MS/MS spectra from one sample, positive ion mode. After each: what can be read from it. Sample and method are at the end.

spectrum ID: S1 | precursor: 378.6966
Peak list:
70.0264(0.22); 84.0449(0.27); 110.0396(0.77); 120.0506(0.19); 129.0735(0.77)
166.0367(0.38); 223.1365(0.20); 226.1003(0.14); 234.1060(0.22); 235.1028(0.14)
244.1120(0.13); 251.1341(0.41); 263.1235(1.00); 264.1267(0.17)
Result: Fragments with one fitting formula: 84.0449 C4H6NO+. No confident formula. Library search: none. Retention 154 s.

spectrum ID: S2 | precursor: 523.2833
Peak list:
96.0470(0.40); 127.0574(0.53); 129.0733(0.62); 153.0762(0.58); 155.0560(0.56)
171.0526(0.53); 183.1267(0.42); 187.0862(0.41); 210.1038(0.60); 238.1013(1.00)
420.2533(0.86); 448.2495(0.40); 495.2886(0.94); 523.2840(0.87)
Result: Neutral losses: CO to 495.2886, C2H5NO2 to 448.2495. Fragments with one fitting formula: 153.0762 C5H13O5+. No confident formula. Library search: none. Retention 140 s.

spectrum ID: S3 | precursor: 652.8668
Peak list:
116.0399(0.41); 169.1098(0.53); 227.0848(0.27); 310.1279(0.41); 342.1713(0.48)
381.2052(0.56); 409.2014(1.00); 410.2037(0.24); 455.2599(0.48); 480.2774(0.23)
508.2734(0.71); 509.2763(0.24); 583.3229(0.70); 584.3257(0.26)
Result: No confident formula. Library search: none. Retention 220 s.

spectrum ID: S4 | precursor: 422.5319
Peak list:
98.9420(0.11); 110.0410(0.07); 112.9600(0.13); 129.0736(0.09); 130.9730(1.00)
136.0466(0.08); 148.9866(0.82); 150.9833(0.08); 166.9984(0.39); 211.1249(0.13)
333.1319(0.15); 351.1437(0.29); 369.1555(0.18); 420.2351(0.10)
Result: Likely inorganic or metal-containing ion. This scan alone may not settle the call. Retention 254 s.

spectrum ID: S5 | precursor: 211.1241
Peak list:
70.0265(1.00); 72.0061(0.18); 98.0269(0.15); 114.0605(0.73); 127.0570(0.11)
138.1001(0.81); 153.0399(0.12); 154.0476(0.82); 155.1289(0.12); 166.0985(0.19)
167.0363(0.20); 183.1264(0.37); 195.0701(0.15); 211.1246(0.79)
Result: No confident formula. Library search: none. Retention 162 s.

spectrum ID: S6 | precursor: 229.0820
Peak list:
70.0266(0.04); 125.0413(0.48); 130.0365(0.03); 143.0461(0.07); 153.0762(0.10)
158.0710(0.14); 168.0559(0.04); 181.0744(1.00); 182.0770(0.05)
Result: Fragments with one fitting formula: 158.0710 C9H8N3+. No confident formula. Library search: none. Retention 140 s.

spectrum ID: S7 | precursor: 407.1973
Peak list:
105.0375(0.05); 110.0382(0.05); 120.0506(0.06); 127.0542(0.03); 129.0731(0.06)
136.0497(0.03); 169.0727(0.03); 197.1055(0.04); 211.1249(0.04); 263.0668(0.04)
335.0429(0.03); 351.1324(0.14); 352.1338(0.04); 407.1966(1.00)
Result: Fragments with one fitting formula: 127.0542 C10H7+. No confident formula. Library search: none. Retention 247 s.

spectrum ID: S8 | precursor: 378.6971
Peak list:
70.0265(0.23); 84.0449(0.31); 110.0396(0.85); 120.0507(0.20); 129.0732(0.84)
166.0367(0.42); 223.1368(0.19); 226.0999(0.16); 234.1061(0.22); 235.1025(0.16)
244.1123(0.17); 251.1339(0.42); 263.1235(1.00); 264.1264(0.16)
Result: Fragments with one fitting formula: 84.0449 C4H6NO+. No confident formula. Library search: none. Retention 156 s.

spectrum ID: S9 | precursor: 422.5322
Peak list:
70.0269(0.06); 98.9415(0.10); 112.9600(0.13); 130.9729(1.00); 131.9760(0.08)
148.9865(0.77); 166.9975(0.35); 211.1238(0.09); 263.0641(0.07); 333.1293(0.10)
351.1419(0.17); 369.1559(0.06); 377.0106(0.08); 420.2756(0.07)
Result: Likely inorganic or metal-containing ion. Retention 257 s.

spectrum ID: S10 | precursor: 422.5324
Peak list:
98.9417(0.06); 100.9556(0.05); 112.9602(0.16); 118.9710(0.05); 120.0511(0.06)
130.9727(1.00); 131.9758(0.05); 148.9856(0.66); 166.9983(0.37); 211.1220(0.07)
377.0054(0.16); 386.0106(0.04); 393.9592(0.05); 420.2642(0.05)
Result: Likely inorganic or metal-containing ion. Retention 259 s.

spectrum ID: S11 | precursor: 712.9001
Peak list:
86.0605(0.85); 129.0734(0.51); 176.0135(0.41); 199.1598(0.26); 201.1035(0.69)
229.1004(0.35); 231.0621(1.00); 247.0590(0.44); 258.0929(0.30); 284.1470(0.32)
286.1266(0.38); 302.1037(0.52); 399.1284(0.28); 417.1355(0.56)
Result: Fragments with one fitting formula: 86.0605 C4H8NO+. No confident formula. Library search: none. Retention 296 s.

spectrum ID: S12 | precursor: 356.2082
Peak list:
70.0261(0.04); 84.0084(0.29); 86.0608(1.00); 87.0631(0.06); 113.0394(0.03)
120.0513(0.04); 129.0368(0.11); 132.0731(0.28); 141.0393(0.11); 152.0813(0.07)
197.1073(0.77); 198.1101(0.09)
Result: Fragments with one fitting formula: 152.0813 C7H10N3O+, 84.0084 C3H2NO2+. No confident formula. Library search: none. Retention 191 s.

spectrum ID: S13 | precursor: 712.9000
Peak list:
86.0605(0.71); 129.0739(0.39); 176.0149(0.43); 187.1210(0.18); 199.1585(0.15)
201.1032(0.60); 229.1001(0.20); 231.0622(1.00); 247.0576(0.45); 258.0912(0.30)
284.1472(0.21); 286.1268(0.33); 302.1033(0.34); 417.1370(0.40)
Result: Fragments with one fitting formula: 86.0605 C4H8NO+. No confident formula. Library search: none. Retention 289 s.

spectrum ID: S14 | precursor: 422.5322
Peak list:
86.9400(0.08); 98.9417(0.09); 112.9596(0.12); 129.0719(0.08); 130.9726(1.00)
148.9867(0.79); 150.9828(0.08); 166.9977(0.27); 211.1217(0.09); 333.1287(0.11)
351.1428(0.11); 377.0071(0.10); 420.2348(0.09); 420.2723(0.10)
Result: Likely inorganic or metal-containing ion. Retention 256 s.

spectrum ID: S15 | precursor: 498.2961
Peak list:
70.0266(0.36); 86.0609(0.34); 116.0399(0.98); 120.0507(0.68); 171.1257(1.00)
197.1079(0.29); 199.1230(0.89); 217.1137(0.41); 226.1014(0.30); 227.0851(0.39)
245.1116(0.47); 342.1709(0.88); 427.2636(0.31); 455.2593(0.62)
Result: No confident formula. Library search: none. Retention 208 s.

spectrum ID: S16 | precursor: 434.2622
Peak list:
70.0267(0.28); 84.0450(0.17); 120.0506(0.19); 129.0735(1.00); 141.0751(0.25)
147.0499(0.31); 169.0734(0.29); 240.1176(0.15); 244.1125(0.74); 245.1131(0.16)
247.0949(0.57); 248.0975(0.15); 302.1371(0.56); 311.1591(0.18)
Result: No confident formula. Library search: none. Retention 162 s.

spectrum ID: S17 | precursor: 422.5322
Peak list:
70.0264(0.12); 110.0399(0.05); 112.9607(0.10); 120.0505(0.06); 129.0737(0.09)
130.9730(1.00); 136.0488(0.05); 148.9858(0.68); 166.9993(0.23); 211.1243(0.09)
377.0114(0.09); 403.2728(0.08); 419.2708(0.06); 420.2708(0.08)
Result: Likely inorganic or metal-containing ion. Retention 245 s.

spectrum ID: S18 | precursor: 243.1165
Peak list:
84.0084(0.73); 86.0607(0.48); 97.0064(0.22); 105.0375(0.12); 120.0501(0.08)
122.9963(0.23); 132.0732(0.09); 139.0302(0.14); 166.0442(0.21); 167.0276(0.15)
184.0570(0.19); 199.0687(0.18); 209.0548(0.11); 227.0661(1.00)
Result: Fragments with one fitting formula: 84.0084 C3H2NO2+. No confident formula. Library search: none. Retention 149 s.

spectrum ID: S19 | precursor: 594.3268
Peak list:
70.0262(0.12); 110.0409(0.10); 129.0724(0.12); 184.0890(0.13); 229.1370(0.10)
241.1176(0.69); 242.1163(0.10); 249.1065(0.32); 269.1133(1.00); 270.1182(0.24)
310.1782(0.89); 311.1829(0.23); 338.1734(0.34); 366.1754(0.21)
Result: No confident formula. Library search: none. Retention 279 s.

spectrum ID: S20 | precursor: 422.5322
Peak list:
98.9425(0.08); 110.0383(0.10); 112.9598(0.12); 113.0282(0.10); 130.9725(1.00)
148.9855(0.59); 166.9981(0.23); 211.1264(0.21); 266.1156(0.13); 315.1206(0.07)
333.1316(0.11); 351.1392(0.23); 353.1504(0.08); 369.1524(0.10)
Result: Likely inorganic or metal-containing ion. This scan alone may not settle the call. Retention 250 s.

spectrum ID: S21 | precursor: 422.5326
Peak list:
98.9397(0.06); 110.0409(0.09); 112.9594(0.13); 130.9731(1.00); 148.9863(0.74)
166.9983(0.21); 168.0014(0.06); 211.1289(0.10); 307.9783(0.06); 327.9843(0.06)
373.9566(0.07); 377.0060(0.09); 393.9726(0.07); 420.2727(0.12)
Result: Likely inorganic or metal-containing ion. Retention 295 s.

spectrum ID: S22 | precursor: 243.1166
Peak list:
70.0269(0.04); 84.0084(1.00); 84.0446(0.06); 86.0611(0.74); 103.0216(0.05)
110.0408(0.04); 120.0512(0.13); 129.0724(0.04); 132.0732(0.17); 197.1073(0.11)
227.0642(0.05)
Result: Fragments with one fitting formula: 84.0446 C4H6NO+, 84.0084 C3H2NO2+. No confident formula. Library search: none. Retention 146 s.

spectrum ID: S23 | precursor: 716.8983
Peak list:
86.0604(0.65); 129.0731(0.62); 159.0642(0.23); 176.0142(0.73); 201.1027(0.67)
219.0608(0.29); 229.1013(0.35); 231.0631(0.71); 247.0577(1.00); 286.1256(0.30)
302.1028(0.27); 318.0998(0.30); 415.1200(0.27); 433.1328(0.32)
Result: Fragments with one fitting formula: 86.0604 C4H8NO+. No confident formula. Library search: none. Retention 294 s.

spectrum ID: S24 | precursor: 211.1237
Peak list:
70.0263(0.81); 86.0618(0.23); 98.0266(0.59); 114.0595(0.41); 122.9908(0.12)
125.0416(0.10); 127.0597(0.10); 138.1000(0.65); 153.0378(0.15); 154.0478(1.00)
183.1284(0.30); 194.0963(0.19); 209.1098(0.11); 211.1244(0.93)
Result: Neutral losses: NH3 to 194.0963, CO to 183.1284. No confident formula. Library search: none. Retention 239 s.

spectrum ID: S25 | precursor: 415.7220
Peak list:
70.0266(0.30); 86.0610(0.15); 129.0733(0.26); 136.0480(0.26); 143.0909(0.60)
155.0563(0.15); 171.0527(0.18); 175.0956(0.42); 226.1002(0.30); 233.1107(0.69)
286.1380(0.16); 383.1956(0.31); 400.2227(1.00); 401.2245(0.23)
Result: No confident formula. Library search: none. Retention 143 s.

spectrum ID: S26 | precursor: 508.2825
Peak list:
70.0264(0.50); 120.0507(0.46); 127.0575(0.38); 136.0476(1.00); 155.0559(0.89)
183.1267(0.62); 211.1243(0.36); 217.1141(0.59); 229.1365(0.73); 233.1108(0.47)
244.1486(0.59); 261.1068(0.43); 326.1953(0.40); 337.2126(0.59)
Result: No confident formula. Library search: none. Retention 183 s.

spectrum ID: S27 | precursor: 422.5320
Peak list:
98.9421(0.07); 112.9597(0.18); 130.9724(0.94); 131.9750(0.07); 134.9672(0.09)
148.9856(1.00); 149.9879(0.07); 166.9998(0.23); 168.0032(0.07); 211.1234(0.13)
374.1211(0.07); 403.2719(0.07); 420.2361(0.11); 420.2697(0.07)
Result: Likely inorganic or metal-containing ion. Retention 246 s.

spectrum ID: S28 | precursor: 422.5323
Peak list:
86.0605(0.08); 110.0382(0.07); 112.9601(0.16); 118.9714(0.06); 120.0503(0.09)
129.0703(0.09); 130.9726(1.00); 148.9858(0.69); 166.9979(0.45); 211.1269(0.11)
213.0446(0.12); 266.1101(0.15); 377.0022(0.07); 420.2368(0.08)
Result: Likely inorganic or metal-containing ion. Retention 248 s.

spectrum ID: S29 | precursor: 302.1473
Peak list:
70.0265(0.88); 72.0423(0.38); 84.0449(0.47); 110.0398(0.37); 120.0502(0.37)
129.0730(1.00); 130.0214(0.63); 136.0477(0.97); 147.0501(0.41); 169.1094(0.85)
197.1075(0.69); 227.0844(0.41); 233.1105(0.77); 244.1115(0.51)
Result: Fragments with one fitting formula: 84.0449 C4H6NO+. No confident formula. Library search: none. Retention 147 s.

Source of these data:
Source: Staphylococcus sp.
Acquired on: impact HD
Preparation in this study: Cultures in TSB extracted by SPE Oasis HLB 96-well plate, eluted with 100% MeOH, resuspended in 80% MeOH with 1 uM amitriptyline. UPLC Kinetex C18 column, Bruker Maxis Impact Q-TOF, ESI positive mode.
This injection: medium: TSB; material: culture extract of skin isolate; setting: human skin isolate; extract: SPE HLB, 100% MeOH elution
Project: Human Skin Microbiome Isolates
Accession: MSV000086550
